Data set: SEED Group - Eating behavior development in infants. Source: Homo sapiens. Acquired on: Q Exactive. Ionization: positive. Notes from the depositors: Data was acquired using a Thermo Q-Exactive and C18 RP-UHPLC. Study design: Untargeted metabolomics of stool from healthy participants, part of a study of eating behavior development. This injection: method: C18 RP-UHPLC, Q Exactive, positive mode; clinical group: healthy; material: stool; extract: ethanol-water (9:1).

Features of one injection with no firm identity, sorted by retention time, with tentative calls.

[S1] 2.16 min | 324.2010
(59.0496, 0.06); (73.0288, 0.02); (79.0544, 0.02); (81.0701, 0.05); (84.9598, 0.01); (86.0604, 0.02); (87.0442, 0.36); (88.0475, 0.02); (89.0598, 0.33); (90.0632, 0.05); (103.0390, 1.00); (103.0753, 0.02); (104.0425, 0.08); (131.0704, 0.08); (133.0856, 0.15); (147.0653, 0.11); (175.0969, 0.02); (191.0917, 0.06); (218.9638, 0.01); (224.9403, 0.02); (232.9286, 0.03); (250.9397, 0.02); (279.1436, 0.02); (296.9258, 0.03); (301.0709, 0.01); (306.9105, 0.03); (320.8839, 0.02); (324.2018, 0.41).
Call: Best ion formula, uncertain: C14H30NO7+. Another ion of the same compound would help confirm this.
Assigned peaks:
  59.0496: C3H7O+
  81.0701: C6H9+
  87.0442: C4H7O2+
  89.0598: C4H9O2+
  103.0390: C4H7O3+
  131.0704: C6H11O3+ loss of C8H19NO4
  147.0653: C6H11O4+ loss of C8H19NO3
  191.0917: C8H15O5+ loss of C6H15NO2
  324.2018: C14H30NO7+ precursor

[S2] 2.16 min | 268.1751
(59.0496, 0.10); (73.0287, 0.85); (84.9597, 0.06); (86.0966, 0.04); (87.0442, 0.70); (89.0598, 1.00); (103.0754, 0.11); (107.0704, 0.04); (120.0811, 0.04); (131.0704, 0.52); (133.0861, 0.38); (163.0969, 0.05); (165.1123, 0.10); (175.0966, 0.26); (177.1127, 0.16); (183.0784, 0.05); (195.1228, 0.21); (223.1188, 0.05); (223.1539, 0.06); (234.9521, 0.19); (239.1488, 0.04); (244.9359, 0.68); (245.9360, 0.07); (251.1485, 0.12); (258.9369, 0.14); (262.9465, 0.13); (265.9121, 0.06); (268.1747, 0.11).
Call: Ion C11H26NO6+, likely [M+NH4]+ of C11H22O6; structure open. A better scan would help confirm this.
Assigned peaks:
  59.0496: C3H7O+
  73.0287: C3H5O2+ loss of C8H21NO4
  87.0442: C4H7O2+ loss of C7H19NO4
  89.0598: C4H9O2+ loss of C7H17NO4
  103.0754: C5H11O2+ loss of C6H15NO4
  107.0704: C4H11O3+ loss of C7H15NO3
  131.0704: C6H11O3+ loss of C5H15NO3
  163.0969: C7H15O4+ loss of C4H11NO2
  165.1123: C7H17O4+ loss of C4H9NO2
  175.0966: C8H15O4+ loss of C3H11NO2
  177.1127: C8H17O4+ loss of C3H9NO2
  195.1228: C8H19O5+ loss of C3H7NO
  223.1539: C10H23O5+ loss of CH3NO
  251.1485: C11H23O6+ loss of NH3
  268.1747: C11H26NO6+ precursor
Candidates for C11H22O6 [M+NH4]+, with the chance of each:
  0.17 COCCOCCOCCOCCOCC=O
  0.11 methyl 3-[2-[2-(2-methoxyethoxy)ethoxy]ethoxy]propanoate, COCCOCCOCCOCCC(=O)OC
  0.72 other

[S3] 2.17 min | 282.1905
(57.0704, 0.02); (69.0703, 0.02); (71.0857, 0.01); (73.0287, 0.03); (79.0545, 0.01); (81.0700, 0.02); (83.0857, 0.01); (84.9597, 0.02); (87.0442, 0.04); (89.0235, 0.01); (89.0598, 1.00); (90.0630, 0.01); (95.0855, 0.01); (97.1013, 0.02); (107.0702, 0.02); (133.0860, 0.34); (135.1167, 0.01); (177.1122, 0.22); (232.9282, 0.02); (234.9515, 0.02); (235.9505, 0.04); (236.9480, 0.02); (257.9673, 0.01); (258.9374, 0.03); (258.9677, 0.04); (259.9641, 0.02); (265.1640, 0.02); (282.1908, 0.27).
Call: Likely 18-Crown-6, C1COCCOCCOCCOCCOCCO1 (C12H24O6, [M+NH4]+). Likely class: Organooxygen compounds.
Assigned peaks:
  89.0598: C4H9O2+ loss of C8H19NO4
  177.1122: C8H17O4+ loss of C4H11NO2
  282.1908: C12H28NO6+ precursor
Candidates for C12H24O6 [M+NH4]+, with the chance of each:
  0.78 18-Crown-6, C1COCCOCCOCCOCCOCCO1
  0.22 other

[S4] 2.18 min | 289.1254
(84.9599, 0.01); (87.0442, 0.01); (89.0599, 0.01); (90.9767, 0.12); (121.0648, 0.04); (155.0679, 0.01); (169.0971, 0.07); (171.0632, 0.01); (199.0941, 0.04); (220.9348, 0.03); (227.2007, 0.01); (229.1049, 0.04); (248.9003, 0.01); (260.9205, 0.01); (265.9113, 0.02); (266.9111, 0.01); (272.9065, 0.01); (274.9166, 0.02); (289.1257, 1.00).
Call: Best ion formula, uncertain: C11H22NaO7+. Another ion of the same compound would help confirm this.

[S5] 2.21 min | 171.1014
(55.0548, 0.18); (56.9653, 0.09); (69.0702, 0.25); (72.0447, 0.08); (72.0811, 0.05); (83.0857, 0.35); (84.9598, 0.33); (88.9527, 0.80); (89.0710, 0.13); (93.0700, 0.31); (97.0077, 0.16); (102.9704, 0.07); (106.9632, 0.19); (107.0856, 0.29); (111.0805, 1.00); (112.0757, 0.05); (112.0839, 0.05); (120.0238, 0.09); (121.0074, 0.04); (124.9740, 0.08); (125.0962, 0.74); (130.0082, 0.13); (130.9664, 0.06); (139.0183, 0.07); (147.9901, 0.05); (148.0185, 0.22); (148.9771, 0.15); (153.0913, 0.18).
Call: Ion C9H15O3+, likely [M+H]+ of C9H14O3; structure open.
Assigned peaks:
  55.0548: C4H7+ loss of C5H8O3
  69.0702: C5H9+ loss of C4H6O3
  83.0857: C6H11+ loss of C3H4O3
  93.0700: C7H9+ loss of C2H6O3
  107.0856: C8H11+ loss of CH2O2 + H2O
  111.0805: C7H11O+ loss of C2H4O2
  125.0962: C8H13O+ loss of CH2O2
  153.0913: C9H13O2+ loss of H2O

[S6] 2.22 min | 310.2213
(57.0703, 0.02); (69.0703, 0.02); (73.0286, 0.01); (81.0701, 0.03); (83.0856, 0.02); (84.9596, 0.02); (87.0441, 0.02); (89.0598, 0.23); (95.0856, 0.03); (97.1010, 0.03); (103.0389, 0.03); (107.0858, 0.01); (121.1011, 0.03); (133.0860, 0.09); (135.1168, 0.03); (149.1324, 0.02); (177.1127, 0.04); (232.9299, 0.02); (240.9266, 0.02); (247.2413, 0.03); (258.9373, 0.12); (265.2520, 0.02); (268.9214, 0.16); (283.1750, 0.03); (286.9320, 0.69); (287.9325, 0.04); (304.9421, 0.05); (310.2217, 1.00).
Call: By mass alone: 89.0598 C4H9O2+.

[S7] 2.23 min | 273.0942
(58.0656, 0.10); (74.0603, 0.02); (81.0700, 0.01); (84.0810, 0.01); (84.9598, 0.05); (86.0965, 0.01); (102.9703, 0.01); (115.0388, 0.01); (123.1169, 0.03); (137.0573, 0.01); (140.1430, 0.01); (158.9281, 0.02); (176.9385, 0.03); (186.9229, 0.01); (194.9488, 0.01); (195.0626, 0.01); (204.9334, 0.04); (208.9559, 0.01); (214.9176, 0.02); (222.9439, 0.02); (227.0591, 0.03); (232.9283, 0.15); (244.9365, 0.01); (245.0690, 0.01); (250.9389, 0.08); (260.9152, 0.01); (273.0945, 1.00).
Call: Best ion formula, uncertain: C10H18NaO7+. Another ion of the same compound would help confirm this.

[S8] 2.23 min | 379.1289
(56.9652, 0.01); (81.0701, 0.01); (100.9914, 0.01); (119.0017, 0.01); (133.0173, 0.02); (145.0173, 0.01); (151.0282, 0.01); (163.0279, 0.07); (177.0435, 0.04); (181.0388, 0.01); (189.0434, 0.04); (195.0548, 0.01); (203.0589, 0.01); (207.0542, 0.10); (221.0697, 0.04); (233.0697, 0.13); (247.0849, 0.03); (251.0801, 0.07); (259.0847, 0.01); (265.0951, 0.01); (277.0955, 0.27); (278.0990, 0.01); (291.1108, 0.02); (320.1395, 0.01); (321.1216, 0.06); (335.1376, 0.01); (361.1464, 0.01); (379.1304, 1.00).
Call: Likely metal adduct ion.

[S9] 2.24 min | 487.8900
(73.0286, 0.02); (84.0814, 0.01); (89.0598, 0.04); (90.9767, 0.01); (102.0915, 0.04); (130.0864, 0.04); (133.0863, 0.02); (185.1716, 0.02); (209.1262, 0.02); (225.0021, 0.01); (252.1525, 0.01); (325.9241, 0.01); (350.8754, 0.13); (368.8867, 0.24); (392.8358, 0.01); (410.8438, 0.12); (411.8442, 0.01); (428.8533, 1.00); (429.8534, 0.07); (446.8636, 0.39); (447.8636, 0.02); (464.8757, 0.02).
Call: Likely inorganic or metal-containing ion.

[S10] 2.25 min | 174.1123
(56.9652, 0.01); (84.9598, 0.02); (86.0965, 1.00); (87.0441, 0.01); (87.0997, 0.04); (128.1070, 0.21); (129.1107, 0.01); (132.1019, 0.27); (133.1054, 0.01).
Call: [M+H]+ of C8H15NO3; a weak lead is N-acetyl-l-leucine, CC(=O)NC(CC(C)C)C(=O)O or something close to it. Likely class: Carboxylic acids and derivatives.
Assigned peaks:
  86.0965: C5H12N+ loss of C3H4O3
  128.1070: C7H14NO+ loss of CH2O2
  132.1019: C6H14NO2+ loss of C2H2O
Candidates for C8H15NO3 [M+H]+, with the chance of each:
  0.63 N-acetyl-l-leucine, CC(=O)NC(CC(C)C)C(=O)O
  0.06 N-Acetyl-allo-isoleucine, CCC(C)C(NC(C)=O)C(=O)O
  0.06 N-acetyl-d-norleucine, CCCCC(NC(C)=O)C(=O)O
  0.25 other

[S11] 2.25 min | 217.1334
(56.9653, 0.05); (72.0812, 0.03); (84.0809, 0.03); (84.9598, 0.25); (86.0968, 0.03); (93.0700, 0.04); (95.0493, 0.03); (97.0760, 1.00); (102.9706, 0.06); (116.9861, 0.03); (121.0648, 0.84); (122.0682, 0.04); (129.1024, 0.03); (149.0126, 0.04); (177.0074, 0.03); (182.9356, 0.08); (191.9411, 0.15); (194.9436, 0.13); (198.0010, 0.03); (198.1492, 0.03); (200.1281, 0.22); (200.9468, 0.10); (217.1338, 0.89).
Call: The ion is C13H17N2O+. A better scan would help confirm this.
Assigned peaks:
  93.0700: C7H9+ loss of C6H8N2O
  97.0760: C5H9N2+ loss of C8H8O
  121.0648: C8H9O+ loss of C5H8N2
  217.1338: C13H17N2O+ precursor

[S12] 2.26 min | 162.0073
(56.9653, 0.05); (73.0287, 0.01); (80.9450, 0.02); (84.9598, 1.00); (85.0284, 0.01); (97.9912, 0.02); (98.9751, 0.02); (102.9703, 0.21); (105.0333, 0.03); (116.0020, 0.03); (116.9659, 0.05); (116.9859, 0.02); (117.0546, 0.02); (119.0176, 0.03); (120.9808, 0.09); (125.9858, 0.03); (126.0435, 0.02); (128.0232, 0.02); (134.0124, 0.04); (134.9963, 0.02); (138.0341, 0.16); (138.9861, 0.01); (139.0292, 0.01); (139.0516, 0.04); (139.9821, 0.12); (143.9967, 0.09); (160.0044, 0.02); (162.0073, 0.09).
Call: Likely metal adduct ion.

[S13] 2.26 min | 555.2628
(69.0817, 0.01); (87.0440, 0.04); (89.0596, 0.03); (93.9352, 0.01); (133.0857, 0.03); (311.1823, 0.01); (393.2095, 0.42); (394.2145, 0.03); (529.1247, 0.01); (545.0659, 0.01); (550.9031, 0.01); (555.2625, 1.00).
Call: Ion C22H44NaO14+, likely [M+Na]+ of C22H44O14; structure open.
Assigned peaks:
  87.0440: C4H7O2+
  89.0596: C4H9O2+
  393.2095: C16H34NaO9+ loss of C6H10O5
  555.2625: C22H44NaO14+ precursor
Candidates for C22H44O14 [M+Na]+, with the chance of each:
  0.18 OCCOCCOCCOCCOCCOCCOCCOCCOC1OC(CO)C(O)C(O)C1O (in silico)
  0.82 other

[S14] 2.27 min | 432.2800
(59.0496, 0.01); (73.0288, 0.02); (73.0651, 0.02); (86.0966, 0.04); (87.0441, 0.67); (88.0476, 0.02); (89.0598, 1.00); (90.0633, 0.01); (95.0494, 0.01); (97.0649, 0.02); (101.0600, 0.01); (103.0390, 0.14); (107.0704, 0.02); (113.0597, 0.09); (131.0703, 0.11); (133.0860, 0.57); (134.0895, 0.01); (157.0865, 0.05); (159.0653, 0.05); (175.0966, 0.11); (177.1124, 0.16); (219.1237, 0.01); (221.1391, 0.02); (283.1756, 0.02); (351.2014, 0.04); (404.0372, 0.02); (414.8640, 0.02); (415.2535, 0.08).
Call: Likely Nonaethylene glycol, OCCOCCOCCOCCOCCOCCOCCOCCOCCO (C18H38O10, [M+NH4]+). Likely class: Organooxygen compounds.
Assigned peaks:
  87.0441: C4H7O2+
  89.0598: C4H9O2+ (*CCOCCO)
  103.0390: C4H7O3+
  113.0597: C6H9O2+
  131.0703: C6H11O3+
  157.0865: C8H13O3+
  159.0653: C7H11O4+
  175.0966: C8H15O4+
  177.1124: C8H17O4+ (*CCOCCOCCOCCO)
  415.2535: C18H39O10+ loss of NH3
Candidates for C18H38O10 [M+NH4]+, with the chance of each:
  0.84 Nonaethylene glycol, OCCOCCOCCOCCOCCOCCOCCOCCOCCO
  0.16 other

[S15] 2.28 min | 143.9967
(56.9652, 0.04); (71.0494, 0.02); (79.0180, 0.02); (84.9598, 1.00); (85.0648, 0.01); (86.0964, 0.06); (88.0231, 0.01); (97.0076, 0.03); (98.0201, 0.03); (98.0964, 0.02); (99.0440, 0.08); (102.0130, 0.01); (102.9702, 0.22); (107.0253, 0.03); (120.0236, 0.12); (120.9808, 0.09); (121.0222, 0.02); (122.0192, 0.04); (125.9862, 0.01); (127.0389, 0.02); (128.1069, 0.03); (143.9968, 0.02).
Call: Likely inorganic or metal-containing ion.
